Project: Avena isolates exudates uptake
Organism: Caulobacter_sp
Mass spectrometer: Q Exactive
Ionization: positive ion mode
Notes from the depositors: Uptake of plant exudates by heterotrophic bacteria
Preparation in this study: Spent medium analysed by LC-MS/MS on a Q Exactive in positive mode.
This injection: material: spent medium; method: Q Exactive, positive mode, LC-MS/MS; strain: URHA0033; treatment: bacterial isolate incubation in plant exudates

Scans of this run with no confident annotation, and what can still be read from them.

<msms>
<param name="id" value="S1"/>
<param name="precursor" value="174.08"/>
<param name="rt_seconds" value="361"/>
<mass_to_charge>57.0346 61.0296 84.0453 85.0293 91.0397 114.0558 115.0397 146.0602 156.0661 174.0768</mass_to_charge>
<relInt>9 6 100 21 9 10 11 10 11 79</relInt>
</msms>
No confident formula. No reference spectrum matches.

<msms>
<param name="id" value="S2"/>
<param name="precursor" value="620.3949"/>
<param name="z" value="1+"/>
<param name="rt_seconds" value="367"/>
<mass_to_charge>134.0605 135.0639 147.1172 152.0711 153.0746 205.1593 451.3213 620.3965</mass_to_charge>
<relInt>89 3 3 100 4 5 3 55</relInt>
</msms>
Low-mass fragments fit 152.0711 C8H10NO2+. No confident formula. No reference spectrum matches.

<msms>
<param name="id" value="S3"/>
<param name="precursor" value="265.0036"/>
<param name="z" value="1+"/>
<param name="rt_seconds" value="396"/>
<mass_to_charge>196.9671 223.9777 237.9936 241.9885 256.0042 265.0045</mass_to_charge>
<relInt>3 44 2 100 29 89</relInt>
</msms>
Likely iron adduct ion: FeC10H11NO4+. Estimated probability 0.57.

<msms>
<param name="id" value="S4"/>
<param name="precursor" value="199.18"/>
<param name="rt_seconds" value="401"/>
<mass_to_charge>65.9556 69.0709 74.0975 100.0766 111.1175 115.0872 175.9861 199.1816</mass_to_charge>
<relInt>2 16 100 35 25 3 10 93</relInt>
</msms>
Low-mass fragments fit 111.1175 C8H15+, 100.0766 C5H10NO+, 74.0975 C4H12N+, 69.0709 C5H9+. No confident formula. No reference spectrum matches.

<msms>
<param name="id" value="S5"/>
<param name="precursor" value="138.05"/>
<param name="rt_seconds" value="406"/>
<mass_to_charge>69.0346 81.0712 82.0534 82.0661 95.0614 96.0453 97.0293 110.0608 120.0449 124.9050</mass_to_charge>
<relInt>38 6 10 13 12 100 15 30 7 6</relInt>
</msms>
No confident formula. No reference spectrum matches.

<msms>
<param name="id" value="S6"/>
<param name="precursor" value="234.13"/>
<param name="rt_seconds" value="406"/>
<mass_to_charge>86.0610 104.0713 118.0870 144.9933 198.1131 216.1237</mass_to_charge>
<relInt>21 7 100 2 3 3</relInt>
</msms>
No confident formula. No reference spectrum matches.

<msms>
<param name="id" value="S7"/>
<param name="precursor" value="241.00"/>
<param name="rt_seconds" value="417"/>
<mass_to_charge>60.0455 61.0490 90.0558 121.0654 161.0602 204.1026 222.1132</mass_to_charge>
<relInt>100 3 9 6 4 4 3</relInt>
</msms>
No confident formula. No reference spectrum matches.

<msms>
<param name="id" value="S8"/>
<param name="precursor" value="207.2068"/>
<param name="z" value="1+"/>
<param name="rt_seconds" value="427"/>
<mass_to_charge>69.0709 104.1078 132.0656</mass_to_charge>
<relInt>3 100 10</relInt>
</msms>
The ion at 104.1078 would be the monomer if this is a proton-bound dimer. Low-mass fragments fit 104.1078 C5H14NO+. No confident formula. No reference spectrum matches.

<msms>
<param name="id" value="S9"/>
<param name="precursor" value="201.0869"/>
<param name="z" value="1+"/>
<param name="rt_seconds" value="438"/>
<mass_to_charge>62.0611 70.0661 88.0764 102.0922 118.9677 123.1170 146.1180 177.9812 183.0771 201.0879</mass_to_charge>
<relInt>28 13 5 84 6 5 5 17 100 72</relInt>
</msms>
Low-mass fragments fit 102.0922 C5H12NO+, 88.0764 C4H10NO+, 70.0661 C4H8N+. No confident formula. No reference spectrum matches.

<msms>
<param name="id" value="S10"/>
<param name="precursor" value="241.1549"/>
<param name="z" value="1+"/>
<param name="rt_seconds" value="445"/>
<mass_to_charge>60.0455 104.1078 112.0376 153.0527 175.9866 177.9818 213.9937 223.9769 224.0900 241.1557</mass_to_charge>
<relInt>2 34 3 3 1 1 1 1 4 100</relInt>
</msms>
Low-mass fragments fit 104.1078 C5H14NO+. No confident formula. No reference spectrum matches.

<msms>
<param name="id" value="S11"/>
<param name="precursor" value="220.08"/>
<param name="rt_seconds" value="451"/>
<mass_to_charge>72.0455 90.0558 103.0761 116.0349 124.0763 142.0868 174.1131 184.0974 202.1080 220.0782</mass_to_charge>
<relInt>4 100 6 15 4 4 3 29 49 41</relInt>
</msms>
Low-mass fragments fit 90.0558 C3H8NO2+. No confident formula. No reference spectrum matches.

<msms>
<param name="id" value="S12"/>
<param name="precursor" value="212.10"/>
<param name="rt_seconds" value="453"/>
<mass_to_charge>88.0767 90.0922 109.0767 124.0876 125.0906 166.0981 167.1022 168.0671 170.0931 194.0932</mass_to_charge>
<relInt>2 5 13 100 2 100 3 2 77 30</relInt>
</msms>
Low-mass fragments fit 90.0922 C4H12NO+. No confident formula. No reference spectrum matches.

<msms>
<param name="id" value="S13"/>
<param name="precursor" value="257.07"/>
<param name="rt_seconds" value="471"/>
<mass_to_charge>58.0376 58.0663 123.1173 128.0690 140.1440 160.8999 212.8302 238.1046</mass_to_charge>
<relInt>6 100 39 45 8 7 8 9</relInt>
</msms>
No confident formula. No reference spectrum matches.

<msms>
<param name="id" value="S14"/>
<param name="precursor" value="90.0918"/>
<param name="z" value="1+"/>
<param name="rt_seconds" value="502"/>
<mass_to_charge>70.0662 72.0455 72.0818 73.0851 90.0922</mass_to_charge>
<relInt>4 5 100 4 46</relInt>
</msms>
Low-mass fragments fit 72.0818 C4H10N+. No confident formula. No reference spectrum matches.

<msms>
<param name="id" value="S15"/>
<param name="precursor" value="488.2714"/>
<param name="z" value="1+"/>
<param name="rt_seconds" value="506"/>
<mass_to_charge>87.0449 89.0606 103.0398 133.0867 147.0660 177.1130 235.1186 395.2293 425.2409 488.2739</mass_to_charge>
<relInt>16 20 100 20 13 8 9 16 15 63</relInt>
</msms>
Low-mass fragments fit 147.0660 C6H11O4+, 133.0867 C6H13O3+, 103.0398 C4H7O3+, 89.0606 C4H9O2+, 87.0449 C4H7O2+. No confident formula. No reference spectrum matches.

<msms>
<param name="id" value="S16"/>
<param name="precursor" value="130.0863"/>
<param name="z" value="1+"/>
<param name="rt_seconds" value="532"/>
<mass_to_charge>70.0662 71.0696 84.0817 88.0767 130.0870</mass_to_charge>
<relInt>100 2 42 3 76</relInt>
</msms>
Low-mass fragments fit 84.0817 C5H10N+. No confident formula. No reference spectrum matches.

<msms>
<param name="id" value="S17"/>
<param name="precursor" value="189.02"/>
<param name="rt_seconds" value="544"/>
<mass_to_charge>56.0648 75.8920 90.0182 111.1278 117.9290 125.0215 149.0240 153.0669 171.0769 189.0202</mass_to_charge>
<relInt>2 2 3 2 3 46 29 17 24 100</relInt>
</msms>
No confident formula. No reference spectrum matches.

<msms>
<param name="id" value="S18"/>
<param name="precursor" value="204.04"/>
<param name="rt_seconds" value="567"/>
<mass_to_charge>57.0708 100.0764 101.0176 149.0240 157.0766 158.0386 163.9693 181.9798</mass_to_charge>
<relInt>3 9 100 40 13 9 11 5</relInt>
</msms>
No confident formula. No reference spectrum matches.

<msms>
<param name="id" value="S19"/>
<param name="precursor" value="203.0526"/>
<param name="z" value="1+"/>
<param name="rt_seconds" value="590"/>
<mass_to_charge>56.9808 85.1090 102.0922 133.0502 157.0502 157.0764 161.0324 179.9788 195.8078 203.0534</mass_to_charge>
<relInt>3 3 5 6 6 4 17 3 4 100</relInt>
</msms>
Low-mass fragments fit 157.0764 C10H9N2+. No confident formula. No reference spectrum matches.

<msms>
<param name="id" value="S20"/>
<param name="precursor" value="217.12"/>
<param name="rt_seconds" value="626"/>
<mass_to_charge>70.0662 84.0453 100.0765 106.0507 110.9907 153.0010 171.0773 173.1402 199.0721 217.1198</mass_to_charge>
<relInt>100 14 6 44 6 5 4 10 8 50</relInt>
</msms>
Low-mass fragments fit 106.0507 C3H8NO3+, 100.0765 C5H10NO+, 84.0453 C4H6NO+, 70.0662 C4H8N+. No confident formula. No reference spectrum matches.

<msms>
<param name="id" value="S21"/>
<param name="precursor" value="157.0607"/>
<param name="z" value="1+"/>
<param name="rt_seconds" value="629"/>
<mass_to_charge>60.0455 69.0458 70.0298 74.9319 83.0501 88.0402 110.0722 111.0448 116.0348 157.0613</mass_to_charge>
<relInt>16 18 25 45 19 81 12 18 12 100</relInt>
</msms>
Low-mass fragments fit 116.0348 C4H6NO3+, 111.0448 C6H7O2+, 88.0402 C3H6NO2+, 83.0501 C5H7O+, 70.0298 C3H4NO+. No confident formula. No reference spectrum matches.

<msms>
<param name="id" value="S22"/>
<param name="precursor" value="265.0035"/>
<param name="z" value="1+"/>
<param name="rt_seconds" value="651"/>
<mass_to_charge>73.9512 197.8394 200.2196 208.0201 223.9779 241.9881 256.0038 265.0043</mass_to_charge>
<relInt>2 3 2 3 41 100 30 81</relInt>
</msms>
Likely iron adduct ion: FeC10H11NO4+. Estimated probability 0.57.

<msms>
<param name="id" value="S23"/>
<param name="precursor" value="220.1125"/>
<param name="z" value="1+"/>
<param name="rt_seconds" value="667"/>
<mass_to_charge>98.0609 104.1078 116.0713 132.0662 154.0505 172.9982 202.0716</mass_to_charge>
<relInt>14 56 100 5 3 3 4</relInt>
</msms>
Low-mass fragments fit 116.0713 C5H10NO2+, 104.1078 C5H14NO+, 98.0609 C5H8NO+. No confident formula. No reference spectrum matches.

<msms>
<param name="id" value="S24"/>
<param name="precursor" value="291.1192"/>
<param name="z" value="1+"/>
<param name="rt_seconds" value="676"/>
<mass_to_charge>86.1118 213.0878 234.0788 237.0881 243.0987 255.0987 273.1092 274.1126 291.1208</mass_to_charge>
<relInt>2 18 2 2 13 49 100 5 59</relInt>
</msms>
No confident formula. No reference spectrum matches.

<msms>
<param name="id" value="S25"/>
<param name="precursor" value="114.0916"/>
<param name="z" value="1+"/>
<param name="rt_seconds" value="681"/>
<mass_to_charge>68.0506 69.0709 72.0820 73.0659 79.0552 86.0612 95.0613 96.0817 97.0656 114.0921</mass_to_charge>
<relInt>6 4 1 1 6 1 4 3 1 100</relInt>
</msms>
Low-mass fragments fit 97.0656 C6H9O+, 96.0817 C6H10N+, 69.0709 C5H9+. No confident formula. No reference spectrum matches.

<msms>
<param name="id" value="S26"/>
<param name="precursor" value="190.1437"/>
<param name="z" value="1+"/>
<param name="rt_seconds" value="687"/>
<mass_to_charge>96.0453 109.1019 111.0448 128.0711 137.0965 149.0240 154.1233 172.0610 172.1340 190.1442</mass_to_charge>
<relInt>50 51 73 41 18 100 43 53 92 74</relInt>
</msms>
Low-mass fragments fit 172.1340 C9H18NO2+. No confident formula. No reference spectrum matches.

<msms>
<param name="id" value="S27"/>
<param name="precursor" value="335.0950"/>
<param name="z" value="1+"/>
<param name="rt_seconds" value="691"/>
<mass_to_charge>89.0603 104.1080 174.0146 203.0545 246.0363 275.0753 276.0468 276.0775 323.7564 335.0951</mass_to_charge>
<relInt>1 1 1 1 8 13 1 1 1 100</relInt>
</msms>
Low-mass fragments fit 104.1080 C5H14NO+. No confident formula. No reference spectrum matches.

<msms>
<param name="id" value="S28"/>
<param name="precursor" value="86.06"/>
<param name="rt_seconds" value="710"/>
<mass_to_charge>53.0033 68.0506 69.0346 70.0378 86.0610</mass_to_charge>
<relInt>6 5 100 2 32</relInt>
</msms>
Low-mass fragments fit 69.0346 C4H5O+. No confident formula. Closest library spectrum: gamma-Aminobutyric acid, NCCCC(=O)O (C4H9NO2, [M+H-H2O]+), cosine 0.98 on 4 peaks; too weak to name it.

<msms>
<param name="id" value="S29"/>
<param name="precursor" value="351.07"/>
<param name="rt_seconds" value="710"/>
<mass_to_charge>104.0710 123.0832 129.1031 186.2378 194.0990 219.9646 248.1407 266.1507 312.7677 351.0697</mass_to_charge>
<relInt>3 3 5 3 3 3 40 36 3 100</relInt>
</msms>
Low-mass fragments fit 129.1031 C6H13N2O+, 104.0710 C4H10NO2+. No confident formula. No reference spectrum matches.

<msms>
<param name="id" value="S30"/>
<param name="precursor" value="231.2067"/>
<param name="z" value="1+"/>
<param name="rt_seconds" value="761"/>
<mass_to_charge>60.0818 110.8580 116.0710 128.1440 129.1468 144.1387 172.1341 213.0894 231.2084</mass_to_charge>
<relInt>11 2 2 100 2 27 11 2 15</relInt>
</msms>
Low-mass fragments fit 172.1341 C9H18NO2+, 128.1440 C8H18N+, 60.0818 C3H10N+. No confident formula. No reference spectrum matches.
